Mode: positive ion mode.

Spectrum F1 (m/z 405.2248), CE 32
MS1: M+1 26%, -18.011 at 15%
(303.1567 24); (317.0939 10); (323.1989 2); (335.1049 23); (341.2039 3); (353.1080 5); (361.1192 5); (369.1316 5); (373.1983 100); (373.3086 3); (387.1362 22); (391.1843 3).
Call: Best ion formula, uncertain: C21H34NaO6+. (p = 0.64). Retention 10.1 min.
Annotated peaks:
  373.1983 C20H30NaO5+ loss of CH4O
  303.1567 C16H24NaO4+ loss of C5H10O2

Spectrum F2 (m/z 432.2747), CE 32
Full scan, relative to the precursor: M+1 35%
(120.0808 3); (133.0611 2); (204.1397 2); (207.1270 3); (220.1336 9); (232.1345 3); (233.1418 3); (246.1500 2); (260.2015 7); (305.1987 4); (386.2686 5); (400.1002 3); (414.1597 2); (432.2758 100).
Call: Best ion formula, uncertain: C25H38NO5+. (p = 0.81). Retention 10.1 min.
Annotated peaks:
  432.2758 C25H38NO5+ precursor
  386.2686 C24H36NO3+ loss of CH2O2
  305.1987 C18H27NO3+•
  260.2015 C17H26NO+ loss of C8H12O4
  246.1500 C15H20NO2+ loss of C10H18O3
  233.1418 C14H19NO2+•
  220.1336 C13H18NO2+
  120.0808 C8H10N+

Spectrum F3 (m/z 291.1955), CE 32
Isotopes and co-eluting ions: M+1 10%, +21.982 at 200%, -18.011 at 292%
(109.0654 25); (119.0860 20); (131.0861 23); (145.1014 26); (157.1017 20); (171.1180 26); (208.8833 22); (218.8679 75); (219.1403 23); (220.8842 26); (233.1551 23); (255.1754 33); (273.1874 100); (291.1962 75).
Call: The ion is C18H27O3+. Retention 10.1 min.

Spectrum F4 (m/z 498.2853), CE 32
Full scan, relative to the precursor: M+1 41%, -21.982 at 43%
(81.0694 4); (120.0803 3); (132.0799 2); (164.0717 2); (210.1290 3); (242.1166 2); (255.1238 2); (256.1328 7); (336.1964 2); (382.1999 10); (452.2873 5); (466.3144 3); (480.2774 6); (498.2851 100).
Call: The ion is C29H40NO6+. Retention 10.1 min.

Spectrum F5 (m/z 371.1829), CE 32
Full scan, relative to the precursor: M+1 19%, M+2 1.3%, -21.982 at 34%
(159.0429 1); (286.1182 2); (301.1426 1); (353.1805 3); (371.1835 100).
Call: Best ion formula, uncertain: C20H28NaO5+. This scan alone may not settle the call. Retention 10.1 min.

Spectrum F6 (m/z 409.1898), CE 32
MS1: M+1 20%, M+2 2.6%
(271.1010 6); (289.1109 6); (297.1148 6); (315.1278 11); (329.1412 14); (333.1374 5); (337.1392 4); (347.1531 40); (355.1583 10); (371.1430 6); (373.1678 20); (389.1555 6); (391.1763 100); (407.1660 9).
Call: Reads as metal adduct ion. (p = 0.63). Retention 10.1 min.

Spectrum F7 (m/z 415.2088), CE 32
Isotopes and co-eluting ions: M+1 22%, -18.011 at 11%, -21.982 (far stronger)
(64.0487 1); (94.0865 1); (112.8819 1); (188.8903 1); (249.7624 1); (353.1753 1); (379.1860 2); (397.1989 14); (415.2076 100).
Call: Best ion formula, uncertain: C22H32NaO6+. This scan alone may not settle the call. (p = 0.79). Retention 10.2 min.
Annotated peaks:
  415.2076 C22H32NaO6+ precursor
  397.1989 C22H30NaO5+ loss of H2O

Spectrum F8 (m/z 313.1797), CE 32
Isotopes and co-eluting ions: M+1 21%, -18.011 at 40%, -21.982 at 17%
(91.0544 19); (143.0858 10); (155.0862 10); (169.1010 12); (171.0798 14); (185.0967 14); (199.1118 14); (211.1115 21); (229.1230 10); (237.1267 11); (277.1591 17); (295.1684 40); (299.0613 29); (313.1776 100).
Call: Neutral losses: H2O to 295.1684, 2 H2O to 277.1591. By mass alone: 169.1010 C13H13+, 155.0862 C12H11+, 143.0858 C11H11+, 91.0544 C7H7+. Retention 10.2 min.

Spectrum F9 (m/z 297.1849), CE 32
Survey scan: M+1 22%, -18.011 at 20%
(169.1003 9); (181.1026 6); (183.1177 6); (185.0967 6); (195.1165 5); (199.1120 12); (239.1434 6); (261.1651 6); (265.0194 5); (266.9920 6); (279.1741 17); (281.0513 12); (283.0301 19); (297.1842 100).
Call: Best ion formula, uncertain: C20H25O2+. (p = 0.79). Retention 10.2 min.
Annotated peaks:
  297.1842 C20H25O2+ precursor
  279.1741 C20H23O+ loss of H2O
  239.1434 C17H19O+ loss of C3H6O
  199.1120 C14H15O+ loss of C6H10O
  195.1165 C15H15+ loss of C5H10O2
  185.0967 C13H13O+ loss of C7H12O
  183.1177 C14H15+ loss of C6H10O2

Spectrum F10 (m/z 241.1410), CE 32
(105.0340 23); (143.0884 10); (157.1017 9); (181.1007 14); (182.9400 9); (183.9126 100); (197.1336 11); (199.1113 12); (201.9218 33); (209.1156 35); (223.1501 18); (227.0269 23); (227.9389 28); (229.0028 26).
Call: Reads as inorganic or metal-containing ion. This scan alone may not settle the call. (p = 0.78) The spectrum may be mixed. Retention 10.2 min.

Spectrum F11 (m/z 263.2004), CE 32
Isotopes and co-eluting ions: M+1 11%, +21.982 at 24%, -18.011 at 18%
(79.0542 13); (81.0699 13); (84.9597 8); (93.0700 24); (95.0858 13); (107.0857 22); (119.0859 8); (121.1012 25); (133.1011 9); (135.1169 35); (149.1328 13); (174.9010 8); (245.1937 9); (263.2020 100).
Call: A weak lead: FA 17:3;O, C17H28O3, [M+H-H2O]+. (p = 0.55). Retention 10.2 min.
Annotated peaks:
  263.2020 C17H27O2+ precursor
  149.1328 C11H17+ loss of C6H10O2
  135.1169 C10H15+ loss of C7H12O2
  133.1011 C10H13+ loss of C7H14O2
  121.1012 C9H13+ loss of C8H14O2
  119.0859 C9H11+ loss of C8H16O2
  107.0857 C8H11+ loss of C9H16O2
  95.0858 C7H11+ loss of C10H16O2
  93.0700 C7H9+ loss of C10H18O2
  81.0699 C6H9+ loss of C11H18O2
  79.0542 C6H7+ loss of C11H20O2

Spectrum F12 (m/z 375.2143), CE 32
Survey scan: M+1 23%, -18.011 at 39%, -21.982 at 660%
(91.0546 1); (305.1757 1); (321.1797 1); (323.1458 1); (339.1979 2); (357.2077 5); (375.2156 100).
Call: The ion is C20H32NaO5+. This scan alone may not settle the call. Retention 10.2 min.

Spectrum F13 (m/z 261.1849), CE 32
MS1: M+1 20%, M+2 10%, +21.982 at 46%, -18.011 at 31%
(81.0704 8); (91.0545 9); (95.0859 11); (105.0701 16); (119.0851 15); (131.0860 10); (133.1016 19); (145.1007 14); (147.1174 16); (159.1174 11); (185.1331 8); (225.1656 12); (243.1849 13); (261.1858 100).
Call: By mass alone: 159.1174 C12H15+, 147.1174 C11H15+, 145.1007 C11H13+, 133.1016 C10H13+, 131.0860 C10H11+, 119.0851 C9H11+, 105.0701 C8H9+, 95.0859 C7H11+, 91.0545 C7H7+, 81.0704 C6H9+. Retention 10.2 min.

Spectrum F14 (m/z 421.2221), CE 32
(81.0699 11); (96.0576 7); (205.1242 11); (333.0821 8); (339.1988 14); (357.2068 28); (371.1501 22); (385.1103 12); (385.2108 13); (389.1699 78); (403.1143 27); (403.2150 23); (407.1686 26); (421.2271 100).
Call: Neutral losses: CH2O2 + H2O to 357.2068. By mass alone: 81.0699 C6H9+. The spectrum may be mixed. Retention 10.2 min.

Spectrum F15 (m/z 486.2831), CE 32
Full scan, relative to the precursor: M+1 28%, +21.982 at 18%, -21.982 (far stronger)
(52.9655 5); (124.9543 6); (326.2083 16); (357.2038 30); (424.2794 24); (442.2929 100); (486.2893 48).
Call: Ion C26H41NNaO6+, likely [M+Na]+ of C26H41NO6; structure open. (p = 0.81). Retention 10.2 min.
Annotated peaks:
  442.2929 C25H41NNaO4+ loss of CO2
  357.2038 C20H30NaO4+ loss of C6H11NO2
  326.2083 C19H29NNaO2+ loss of C7H12O4

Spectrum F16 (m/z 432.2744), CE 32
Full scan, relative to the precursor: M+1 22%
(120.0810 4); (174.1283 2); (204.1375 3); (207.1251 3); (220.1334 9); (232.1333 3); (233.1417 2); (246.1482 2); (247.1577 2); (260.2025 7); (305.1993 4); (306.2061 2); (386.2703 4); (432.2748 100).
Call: Best ion formula, uncertain: C25H38NO5+. (p = 0.81). Retention 10.2 min.
Annotated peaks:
  432.2748 C25H38NO5+ precursor
  386.2703 C24H36NO3+ loss of CH2O2
  306.2061 C18H28NO3+ loss of C7H10O2
  305.1993 C18H27NO3+•
  247.1577 C15H21NO2+•
  246.1482 C15H20NO2+ loss of C10H18O3
  233.1417 C14H19NO2+•
  232.1333 C14H18NO2+
  220.1334 C13H18NO2+
  207.1251 C12H17NO2+•
  204.1375 C13H18NO+
  174.1283 C12H16N+
  120.0810 C8H10N+

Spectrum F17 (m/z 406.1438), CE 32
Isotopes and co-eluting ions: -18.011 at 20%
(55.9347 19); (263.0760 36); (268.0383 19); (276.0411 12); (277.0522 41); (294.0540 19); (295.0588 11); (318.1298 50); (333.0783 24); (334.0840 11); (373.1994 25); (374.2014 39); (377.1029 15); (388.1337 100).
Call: Reads as metal adduct ion. (p = 0.51). Retention 10.2 min.

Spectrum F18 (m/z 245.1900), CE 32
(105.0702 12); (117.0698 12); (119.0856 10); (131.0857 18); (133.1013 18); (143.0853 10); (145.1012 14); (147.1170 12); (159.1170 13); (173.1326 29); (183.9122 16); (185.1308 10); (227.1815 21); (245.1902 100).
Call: By mass alone: 173.1326 C13H17+, 159.1170 C12H15+, 147.1170 C11H15+, 145.1012 C11H13+, 143.0853 C11H11+, 133.1013 C10H13+, 131.0857 C10H11+, 119.0856 C9H11+, 117.0698 C9H9+, 105.0702 C8H9+. The spectrum may be mixed. Retention 10.2 min.

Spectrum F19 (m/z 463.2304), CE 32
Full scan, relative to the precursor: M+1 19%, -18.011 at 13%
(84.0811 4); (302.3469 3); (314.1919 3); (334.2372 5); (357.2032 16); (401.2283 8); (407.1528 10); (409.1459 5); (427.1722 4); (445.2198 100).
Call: Ion C23H36NaO8+, likely [M+Na]+ of C23H36O8; structure open. This scan alone may not settle the call. (p = 0.72). Retention 10.2 min.
Annotated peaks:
  445.2198 C23H34NaO7+ loss of H2O
  357.2032 C20H30NaO4+ loss of C3H6O4

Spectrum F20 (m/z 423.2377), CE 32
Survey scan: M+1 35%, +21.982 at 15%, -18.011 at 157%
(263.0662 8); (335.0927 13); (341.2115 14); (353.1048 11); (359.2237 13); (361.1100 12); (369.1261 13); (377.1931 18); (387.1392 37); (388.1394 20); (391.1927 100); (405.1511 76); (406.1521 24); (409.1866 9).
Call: Best ion formula, uncertain: C23H35O7+. This scan alone may not settle the call. Much of the strong signal is not assigned to this ion. Retention 10.2 min.

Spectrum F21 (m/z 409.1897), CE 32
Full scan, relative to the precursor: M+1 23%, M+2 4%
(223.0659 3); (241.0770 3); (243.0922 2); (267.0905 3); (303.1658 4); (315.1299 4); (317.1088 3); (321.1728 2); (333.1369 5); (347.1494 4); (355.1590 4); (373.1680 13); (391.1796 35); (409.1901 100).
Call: Reads as metal adduct ion. (p = 0.54). Retention 10.2 min.

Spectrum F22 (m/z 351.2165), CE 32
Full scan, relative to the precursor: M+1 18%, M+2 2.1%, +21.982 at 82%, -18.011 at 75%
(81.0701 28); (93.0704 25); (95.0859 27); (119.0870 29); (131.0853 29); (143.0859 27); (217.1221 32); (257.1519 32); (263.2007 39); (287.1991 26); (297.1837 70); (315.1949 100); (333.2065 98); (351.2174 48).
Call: Ion C20H31O5+, likely [M+H]+ of C20H30O5; structure open. (p = 0.73). Retention 10.2 min.
Annotated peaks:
  351.2174 C20H31O5+ precursor
  333.2065 C20H29O4+ loss of H2O
  315.1949 C20H27O3+ loss of 2 H2O
  263.2007 C17H27O2+ loss of C3H4O3
  217.1221 C14H17O2+ loss of C6H14O3
  143.0859 C11H11+
  131.0853 C10H11+
  95.0859 C7H11+
  93.0704 C7H9+
  81.0701 C6H9+

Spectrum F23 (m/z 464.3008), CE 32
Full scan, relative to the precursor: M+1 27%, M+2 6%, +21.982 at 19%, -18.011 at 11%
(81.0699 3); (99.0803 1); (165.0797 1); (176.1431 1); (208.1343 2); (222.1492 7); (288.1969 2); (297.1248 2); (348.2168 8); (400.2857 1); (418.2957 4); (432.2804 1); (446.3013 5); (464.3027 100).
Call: Ion C26H42NO6+, likely [M+H]+ of C26H41NO6; structure open. (p = 0.71). Retention 10.2 min.
Annotated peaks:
  464.3027 C26H42NO6+ precursor
  418.2957 C25H40NO4+ loss of CH2O2
  400.2857 C25H38NO3+ loss of CH2O2 + H2O
  348.2168 C20H30NO4+ loss of C6H12O2
  288.1969 C18H26NO2+ loss of C8H16O4
  222.1492 C13H20NO2+
  208.1343 C12H18NO2+
  176.1431 C12H18N+
  99.0803 C6H11O+
  81.0699 C6H9+

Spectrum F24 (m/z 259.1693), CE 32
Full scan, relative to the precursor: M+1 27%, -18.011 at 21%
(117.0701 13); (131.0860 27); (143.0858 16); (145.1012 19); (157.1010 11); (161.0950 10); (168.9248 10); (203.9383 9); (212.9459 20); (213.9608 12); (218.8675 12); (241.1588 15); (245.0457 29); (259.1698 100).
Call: Best ion formula, uncertain: C17H23O2+. (p = 0.81). Retention 10.2 min.
Annotated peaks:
  259.1698 C17H23O2+ precursor
  241.1588 C17H21O+ loss of H2O
  157.1010 C12H13+ loss of C5H10O2
  145.1012 C11H13+ loss of C6H10O2
  143.0858 C11H11+ loss of C6H12O2
  131.0860 C10H11+ loss of C7H12O2
  117.0701 C9H9+ loss of C8H14O2

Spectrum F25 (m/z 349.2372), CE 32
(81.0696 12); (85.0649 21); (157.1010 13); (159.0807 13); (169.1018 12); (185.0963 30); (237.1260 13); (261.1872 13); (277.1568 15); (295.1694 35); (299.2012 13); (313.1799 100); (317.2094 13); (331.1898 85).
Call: Best ion formula, uncertain: C21H33O4+. The spectrum may be mixed. Retention 10.2 min.

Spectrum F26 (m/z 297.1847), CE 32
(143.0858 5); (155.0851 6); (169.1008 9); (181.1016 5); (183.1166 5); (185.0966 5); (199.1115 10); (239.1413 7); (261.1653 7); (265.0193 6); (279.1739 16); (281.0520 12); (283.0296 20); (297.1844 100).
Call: The ion is C20H25O2+. (p = 1.00) The spectrum may be mixed. Retention 10.2 min.
Annotated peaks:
  297.1844 C20H25O2+ precursor
  279.1739 C20H23O+ loss of H2O
  199.1115 C14H15O+ loss of C6H10O
  185.0966 C13H13O+ loss of C7H12O
  183.1166 C14H15+ loss of C6H10O2
  181.1016 C14H13+ loss of C6H12O2
  169.1008 C13H13+ loss of C7H12O2
  155.0851 C12H11+ loss of C8H14O2
  143.0858 C11H11+ loss of C9H14O2

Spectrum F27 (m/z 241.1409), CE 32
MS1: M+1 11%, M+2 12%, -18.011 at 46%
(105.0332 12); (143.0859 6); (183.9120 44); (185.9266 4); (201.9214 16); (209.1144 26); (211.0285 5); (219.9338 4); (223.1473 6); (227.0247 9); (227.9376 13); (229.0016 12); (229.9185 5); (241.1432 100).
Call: Neutral losses: CH4O to 209.1144. Retention 10.2 min.

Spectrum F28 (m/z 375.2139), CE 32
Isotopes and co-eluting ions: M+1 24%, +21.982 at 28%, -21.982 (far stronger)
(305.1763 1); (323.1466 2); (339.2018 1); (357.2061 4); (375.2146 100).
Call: The ion is C20H32NaO5+. This scan alone may not settle the call. Retention 10.2 min.

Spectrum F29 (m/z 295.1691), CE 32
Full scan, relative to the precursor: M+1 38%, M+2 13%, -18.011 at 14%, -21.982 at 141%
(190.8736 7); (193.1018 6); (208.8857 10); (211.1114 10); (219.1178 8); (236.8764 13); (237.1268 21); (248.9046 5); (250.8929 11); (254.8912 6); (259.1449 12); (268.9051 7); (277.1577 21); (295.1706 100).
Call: Best ion formula, uncertain: C20H23O2+. Retention 10.2 min.

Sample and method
Sample origin: Homo sapiens
Instrument: Thermo Q Exactive HF-X Orbitrap
Birth outcome: Not-live birth
Clinical group: normal semen quality
Material: seminal plasma
Run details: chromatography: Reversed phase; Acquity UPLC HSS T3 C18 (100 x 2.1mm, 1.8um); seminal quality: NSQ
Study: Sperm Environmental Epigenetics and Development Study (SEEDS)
